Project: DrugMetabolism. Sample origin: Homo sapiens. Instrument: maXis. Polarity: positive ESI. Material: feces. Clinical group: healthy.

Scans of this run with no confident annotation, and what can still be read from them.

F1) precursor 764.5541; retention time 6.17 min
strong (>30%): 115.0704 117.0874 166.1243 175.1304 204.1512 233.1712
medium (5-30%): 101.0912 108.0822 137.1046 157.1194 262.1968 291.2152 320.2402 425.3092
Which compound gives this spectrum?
No annotation.

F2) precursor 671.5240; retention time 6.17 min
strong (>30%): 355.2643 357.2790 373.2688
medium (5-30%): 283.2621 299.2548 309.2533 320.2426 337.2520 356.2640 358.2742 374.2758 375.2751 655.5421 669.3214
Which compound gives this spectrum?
Likely formula C42H70O6 ([M+H]+, ion C42H71O6+). Class: Steroids and steroid derivatives. This scan alone may not settle the call. Estimated probability 0.89.
Peak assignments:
- 373.2688 C24H37O3+
- 357.2790 C24H37O2+
- 355.2643 C24H35O2+
- 337.2520 C24H33O+
- 309.2533 C23H33+
- 299.2548 C18H35O3+
- 283.2621 C18H35O2+

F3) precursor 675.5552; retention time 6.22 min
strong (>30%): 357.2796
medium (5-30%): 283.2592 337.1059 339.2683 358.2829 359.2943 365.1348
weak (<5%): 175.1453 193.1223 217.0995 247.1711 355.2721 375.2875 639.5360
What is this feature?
Best ion formula, uncertain: C42H75O6+. Estimated probability 0.68.
Peak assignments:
- 359.2943 C24H39O2+
- 357.2796 C24H37O2+
- 339.2683 C24H35O+
- 283.2592 C18H35O2+
Candidates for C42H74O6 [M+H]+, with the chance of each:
- CCCCCCC(O)CCCCCCCCCCC(=O)OC1CCC2(C)C(CCC3C2CC(O)C2(C)C(C(C)CCC(=O)O)CCC32)C1 (in silico): 7%
- CCCCCCC(O)CCCCCCCCCCC(=O)OC1CCC2(C)C(C1)CC(O)C1C2CCC2(C)C(C(C)CCC(=O)O)CCC12 (in silico): 4%
- other: 89%

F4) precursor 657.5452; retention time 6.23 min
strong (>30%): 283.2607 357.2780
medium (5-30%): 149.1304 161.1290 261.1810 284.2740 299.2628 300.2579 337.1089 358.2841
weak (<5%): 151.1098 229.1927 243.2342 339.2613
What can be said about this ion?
Likely formula C42H72O5 ([M+H]+, ion C42H73O5+). Class: Steroids and steroid derivatives. Estimated probability 0.80.
Peak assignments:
- 357.2780 C24H37O2+
- 283.2607 C18H35O2+
- 261.1810 C17H25O2+
- 149.1304 C11H17+
Candidates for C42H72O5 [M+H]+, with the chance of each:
- CCCCCCCCC=CCCCCCCCC(=O)OC1CCC2(C)C(C1)CC(O)C1C2CCC2(C)C(C(C)CCC(=O)O)CCC12 (in silico): 12%
- CCCCCCCCC=CCCCCCCCC(=O)OC1CCC2(C)C(CCC3C2CC(O)C2(C)C(C(C)CCC(=O)O)CCC32)C1: 7%
- CCCCCCCCC=CCCCCCCCC(=O)OC1CC2CC(O)CCC2(C)C2CCC3(C)C(C(C)CCC(=O)O)CCC3C12: 4%
- other: 77%

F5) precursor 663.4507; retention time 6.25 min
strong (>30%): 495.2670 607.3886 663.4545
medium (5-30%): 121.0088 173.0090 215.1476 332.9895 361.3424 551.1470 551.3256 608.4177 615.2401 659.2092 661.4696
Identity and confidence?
Ion formula C42H64O4P+; adduct and structure open. This scan alone may not settle the call.

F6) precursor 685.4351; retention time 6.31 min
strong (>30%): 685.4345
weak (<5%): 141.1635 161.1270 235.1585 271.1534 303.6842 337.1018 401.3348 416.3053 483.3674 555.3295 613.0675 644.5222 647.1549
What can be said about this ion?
Ion formula C42H63NaO4P+; adduct and structure open. This ion alone may not settle the call.

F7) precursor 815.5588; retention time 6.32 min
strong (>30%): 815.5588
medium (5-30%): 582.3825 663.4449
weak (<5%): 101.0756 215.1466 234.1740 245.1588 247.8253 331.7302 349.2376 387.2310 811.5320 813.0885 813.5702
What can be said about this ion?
Best ion formula, uncertain: C46H81NaO8P+. This ion alone may not settle the call.

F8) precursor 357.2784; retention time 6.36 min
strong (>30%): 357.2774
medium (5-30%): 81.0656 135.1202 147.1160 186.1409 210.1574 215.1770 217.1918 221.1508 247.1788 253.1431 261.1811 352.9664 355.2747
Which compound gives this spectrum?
Best ion formula, uncertain: C24H37O2+. May be an in-source fragment.

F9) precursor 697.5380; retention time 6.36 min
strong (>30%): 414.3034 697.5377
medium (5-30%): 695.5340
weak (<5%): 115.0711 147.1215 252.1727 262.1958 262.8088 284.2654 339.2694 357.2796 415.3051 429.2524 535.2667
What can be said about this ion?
Best ion formula, uncertain: C42H74NaO6+. This ion alone may not settle the call.

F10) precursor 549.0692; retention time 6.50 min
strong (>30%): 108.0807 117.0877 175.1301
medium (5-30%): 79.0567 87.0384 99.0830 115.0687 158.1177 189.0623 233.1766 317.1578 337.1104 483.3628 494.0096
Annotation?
Fragments with one fitting formula: 108.0807 C7H10N+.

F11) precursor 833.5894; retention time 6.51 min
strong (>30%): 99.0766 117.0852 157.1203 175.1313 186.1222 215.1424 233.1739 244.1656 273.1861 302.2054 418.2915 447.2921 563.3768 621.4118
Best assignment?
Tentatively the lipid PC 40:7 (C48H82NO8P, [M+H]+). The selected precursor is its M+1 isotope peak. Estimated probability 0.56.

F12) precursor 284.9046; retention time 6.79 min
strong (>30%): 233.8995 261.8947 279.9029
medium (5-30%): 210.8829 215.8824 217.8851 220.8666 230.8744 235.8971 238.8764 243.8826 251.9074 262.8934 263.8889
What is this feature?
Likely inorganic or metal-containing ion. Estimated probability 0.80.

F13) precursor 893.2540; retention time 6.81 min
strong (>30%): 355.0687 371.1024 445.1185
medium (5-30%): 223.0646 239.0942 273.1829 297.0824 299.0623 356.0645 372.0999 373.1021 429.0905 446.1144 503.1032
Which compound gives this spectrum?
Likely siloxane background ion. This scan alone may not settle the call. Estimated probability 0.93.

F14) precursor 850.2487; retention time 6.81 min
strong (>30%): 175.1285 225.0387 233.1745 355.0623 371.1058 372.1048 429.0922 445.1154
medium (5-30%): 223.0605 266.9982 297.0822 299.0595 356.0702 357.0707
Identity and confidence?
Likely siloxane background ion. This scan alone may not settle the call. Estimated probability 0.93.

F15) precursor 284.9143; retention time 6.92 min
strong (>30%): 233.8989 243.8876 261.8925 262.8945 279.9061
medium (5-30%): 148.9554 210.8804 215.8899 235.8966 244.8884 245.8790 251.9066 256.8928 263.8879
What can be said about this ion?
Likely inorganic or metal-containing ion. Estimated probability 0.80.

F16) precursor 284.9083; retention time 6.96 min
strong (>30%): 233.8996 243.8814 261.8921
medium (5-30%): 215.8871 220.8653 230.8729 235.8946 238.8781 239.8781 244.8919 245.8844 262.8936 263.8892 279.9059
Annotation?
Likely inorganic or metal-containing ion. This scan alone may not settle the call. Estimated probability 0.78.

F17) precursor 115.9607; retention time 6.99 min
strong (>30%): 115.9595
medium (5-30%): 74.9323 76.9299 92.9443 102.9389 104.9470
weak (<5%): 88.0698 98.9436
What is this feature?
Likely inorganic or metal-containing ion. Estimated probability 0.80.

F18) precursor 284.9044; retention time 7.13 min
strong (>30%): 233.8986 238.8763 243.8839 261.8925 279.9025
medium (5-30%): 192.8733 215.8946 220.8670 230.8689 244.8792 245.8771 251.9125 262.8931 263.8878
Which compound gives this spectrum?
Likely inorganic or metal-containing ion. Estimated probability 0.80.

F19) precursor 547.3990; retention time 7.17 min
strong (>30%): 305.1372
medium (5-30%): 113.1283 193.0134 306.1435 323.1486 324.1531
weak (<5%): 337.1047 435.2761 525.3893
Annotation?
Likely formula C33H54O6 ([M+H]+, ion C33H55O6+). Estimated probability 0.94.
Peak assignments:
- 323.1486 C17H23O6+
- 305.1372 C17H21O5+
- 193.0134 C9H5O5+
Candidates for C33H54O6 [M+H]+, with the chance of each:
- Tris(2-ethylhexyl)trimellitate, CCCCC(CC)COC(=O)c1ccc(C(=O)OCC(CC)CCCC)c(C(=O)OCC(CC)CCCC)c1: 30%
- trioctyl benzene-1,2,4-tricarboxylate, CCCCCCCCOC(=O)c1ccc(C(=O)OCCCCCCCC)c(C(=O)OCCCCCCCC)c1: 14%
- tris(6-methylheptyl) benzene-1,2,4-tricarboxylate, CC(C)CCCCCOC(=O)c1ccc(C(=O)OCCCCCC(C)C)c(C(=O)OCCCCCC(C)C)c1: 9%
- trioctan-2-yl benzene-1,2,4-tricarboxylate, CCCCCCC(C)OC(=O)c1ccc(C(=O)OC(C)CCCCCC)c(C(=O)OC(C)CCCCCC)c1: 4%
- other: 43%

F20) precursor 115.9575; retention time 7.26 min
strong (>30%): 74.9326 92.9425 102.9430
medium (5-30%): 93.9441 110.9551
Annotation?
Likely inorganic or metal-containing ion. Estimated probability 0.80.

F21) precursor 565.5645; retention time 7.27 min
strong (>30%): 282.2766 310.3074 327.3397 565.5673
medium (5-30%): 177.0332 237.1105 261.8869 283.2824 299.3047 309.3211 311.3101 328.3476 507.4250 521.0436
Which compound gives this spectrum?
Ion formula C36H73N2O2+; adduct and structure open. This scan alone may not settle the call.

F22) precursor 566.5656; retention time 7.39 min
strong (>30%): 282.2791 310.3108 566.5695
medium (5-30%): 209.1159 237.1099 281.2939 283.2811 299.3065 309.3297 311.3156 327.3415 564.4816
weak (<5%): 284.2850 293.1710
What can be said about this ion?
Tentatively N-[2-(hexadecanoylamino)ethyl]octadecanamide, CCCCCCCCCCCCCCCCCC(=O)NCCNC(=O)CCCCCCCCCCCCCCC or a related isomer (C36H72N2O2, [M+H]+). The selected precursor is its M+1 isotope peak. Estimated probability 0.55.

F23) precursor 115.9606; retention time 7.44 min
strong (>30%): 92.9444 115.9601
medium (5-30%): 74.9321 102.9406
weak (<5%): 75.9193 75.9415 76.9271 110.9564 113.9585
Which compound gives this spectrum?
Likely inorganic or metal-containing ion. Estimated probability 0.80.

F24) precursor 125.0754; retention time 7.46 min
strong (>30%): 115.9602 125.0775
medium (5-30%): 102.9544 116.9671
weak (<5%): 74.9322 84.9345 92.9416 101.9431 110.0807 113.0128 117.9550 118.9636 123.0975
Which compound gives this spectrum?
Likely inorganic or metal-containing ion. Estimated probability 0.80.

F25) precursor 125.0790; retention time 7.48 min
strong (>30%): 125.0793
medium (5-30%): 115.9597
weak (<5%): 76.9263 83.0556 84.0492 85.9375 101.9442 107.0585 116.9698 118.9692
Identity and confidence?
Likely inorganic or metal-containing ion. Estimated probability 0.80.

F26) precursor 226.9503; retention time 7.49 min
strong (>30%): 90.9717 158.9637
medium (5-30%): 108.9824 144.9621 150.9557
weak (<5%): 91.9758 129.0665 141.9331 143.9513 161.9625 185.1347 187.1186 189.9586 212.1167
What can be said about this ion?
Likely salt cluster ion: C3HO4F3Na3+. This scan alone may not settle the call. Estimated probability 0.95.

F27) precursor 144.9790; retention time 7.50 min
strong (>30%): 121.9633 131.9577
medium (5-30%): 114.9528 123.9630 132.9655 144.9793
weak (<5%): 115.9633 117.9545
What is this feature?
Likely inorganic or metal-containing ion. Estimated probability 0.80.

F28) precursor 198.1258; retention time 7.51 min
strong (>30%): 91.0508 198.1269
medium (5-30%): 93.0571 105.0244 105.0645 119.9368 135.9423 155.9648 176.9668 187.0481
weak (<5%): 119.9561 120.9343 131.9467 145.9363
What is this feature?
Ion formula C14H16N+; adduct and structure open. This scan alone may not settle the call.

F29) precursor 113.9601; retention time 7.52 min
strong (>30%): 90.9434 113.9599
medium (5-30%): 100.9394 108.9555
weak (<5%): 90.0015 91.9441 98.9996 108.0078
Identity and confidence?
Likely inorganic or metal-containing ion. Estimated probability 0.80.
